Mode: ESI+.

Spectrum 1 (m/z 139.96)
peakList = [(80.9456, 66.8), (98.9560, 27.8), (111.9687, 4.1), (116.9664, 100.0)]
Likely inorganic or metal-containing ion. Retention time: 1.6 min.

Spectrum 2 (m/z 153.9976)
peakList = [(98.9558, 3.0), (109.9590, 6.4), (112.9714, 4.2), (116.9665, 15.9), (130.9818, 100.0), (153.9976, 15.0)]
Likely inorganic or metal-containing ion. Retention time: 1.7 min.

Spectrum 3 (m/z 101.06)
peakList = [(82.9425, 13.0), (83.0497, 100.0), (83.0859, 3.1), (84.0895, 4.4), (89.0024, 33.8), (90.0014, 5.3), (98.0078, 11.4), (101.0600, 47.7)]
Fragments with one fitting formula: 83.0497 C5H7O+. Retention time: 1.7 min.

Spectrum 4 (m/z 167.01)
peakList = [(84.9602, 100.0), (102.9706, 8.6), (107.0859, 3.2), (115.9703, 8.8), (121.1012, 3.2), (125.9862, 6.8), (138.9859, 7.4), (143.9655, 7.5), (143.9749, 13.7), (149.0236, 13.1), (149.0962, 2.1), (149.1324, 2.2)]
Likely inorganic or metal-containing ion. Retention time: 1.7 min.

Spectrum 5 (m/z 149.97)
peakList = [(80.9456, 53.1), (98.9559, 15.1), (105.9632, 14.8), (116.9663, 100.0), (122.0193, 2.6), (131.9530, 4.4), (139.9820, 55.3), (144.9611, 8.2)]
Likely inorganic or metal-containing ion. Retention time: 1.7 min.

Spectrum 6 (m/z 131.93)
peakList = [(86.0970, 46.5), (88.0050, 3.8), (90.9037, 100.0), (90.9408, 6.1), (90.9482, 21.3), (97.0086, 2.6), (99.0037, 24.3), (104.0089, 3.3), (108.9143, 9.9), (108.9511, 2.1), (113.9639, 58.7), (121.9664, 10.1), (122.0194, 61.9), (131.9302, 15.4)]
Reads as iron adduct ion (FeC2H3NCl+). Retention time: 1.7 min.

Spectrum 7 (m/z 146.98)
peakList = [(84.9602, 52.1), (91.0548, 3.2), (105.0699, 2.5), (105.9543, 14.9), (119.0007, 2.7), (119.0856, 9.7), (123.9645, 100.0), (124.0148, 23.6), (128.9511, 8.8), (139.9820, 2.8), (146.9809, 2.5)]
Likely inorganic or metal-containing ion. Retention time: 1.8 min.

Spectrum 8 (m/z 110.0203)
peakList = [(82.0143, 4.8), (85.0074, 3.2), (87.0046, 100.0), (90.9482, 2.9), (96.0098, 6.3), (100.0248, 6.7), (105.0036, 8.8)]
Reads as magnesium adduct ion (MgC2H4N3O+). Retention time: 1.8 min.

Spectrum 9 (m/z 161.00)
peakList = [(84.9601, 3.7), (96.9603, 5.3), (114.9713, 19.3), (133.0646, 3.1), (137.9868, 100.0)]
Likely inorganic or metal-containing ion. Retention time: 1.8 min.

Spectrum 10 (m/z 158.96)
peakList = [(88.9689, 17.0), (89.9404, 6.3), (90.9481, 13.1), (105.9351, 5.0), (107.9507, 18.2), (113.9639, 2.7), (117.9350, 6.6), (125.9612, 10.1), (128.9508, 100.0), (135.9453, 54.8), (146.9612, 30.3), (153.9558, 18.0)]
Likely inorganic or metal-containing ion. Retention time: 1.8 min.

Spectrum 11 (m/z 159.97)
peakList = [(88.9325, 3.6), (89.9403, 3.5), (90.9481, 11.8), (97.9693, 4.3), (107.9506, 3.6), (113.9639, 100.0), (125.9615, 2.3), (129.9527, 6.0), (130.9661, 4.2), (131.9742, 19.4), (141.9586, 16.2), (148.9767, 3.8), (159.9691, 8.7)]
Likely inorganic or metal-containing ion. Retention time: 1.8 min.

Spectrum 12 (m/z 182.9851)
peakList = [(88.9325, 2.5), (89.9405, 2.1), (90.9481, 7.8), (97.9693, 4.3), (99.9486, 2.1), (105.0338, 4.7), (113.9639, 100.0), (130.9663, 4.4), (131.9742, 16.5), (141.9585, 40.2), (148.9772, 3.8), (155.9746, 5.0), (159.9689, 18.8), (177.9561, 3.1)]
Likely inorganic or metal-containing ion. Retention time: 1.9 min.

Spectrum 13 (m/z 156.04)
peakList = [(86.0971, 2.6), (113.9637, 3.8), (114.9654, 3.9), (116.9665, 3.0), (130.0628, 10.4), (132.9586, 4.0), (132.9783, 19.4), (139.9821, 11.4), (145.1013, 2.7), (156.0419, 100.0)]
Not annotated. Retention time: 1.9 min.

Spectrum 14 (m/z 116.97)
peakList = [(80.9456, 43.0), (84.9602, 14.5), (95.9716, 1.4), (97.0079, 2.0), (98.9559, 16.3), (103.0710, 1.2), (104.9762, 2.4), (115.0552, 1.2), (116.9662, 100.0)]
Likely inorganic or metal-containing ion. Retention time: 1.9 min.

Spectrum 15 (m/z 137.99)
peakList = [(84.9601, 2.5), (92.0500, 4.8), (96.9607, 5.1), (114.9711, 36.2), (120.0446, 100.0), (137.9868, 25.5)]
Likely inorganic or metal-containing ion. A better scan would help confirm this. Retention time: 1.9 min.

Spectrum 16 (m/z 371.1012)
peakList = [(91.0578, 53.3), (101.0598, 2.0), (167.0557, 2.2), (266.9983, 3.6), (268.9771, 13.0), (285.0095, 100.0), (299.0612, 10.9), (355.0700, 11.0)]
Likely siloxane background ion. A better scan would help confirm this. Retention time: 2.0 min.

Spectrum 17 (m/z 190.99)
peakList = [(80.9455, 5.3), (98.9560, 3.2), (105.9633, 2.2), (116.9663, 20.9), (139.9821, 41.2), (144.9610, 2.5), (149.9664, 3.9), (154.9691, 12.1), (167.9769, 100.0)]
Likely inorganic or metal-containing ion. Retention time: 2.0 min.

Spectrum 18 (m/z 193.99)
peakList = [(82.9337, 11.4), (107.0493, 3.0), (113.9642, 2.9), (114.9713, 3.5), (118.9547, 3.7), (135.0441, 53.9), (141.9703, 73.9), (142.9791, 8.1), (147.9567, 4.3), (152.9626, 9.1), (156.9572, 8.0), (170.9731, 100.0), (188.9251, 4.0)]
Likely inorganic or metal-containing ion. Retention time: 2.0 min.

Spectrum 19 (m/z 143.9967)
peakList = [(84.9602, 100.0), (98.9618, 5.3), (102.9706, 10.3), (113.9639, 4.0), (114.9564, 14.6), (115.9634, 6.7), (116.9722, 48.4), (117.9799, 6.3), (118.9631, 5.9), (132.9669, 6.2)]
Likely inorganic or metal-containing ion. Retention time: 2.0 min.

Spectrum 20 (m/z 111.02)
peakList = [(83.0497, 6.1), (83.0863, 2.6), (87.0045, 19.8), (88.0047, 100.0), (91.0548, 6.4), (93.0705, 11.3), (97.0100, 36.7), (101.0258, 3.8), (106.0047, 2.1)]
Unknown. Retention time: 2.1 min.

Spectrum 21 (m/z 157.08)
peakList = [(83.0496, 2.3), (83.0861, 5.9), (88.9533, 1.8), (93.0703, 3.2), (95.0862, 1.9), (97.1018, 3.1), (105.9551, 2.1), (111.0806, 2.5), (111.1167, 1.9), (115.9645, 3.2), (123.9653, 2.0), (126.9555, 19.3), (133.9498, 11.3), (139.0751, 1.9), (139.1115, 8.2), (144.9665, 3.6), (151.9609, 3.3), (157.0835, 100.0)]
Fragments with one fitting formula: 97.1018 C7H13+, 95.0862 C7H11+, 93.0703 C7H9+, 83.0861 C6H11+. Retention time: 2.1 min.

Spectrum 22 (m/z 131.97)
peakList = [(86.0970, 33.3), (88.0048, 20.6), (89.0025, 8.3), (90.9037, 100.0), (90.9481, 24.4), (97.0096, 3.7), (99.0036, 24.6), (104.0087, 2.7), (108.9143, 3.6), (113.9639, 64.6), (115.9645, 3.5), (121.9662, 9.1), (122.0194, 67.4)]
Likely inorganic or metal-containing ion. A better scan would help confirm this. Retention time: 2.1 min.

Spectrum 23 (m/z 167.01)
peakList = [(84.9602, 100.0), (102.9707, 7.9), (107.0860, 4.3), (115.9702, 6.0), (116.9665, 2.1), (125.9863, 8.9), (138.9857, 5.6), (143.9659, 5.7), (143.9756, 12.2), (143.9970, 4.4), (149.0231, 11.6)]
Likely inorganic or metal-containing ion. Retention time: 2.1 min.

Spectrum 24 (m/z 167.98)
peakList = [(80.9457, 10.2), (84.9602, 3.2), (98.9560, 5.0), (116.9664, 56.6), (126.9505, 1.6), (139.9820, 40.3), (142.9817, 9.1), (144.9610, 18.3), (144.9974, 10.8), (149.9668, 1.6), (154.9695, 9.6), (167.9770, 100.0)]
Likely inorganic or metal-containing ion. Retention time: 2.1 min.

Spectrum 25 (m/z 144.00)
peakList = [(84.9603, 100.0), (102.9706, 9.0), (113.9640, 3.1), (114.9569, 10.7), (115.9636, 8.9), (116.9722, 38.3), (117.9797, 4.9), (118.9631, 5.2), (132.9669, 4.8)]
Likely inorganic or metal-containing ion. Retention time: 2.2 min.

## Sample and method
Sample origin: Streptomyces albus
Instrument: Q Exactive
Preparation in this study: Grown on ISP2 agar 6 days; extracted with butanol or methanol; Q Exactive LC-MS/MS.
Time: 6 days
Medium: ISP2 agar
Strain: J1074
Data set: Streptomyces albus J1074
Repository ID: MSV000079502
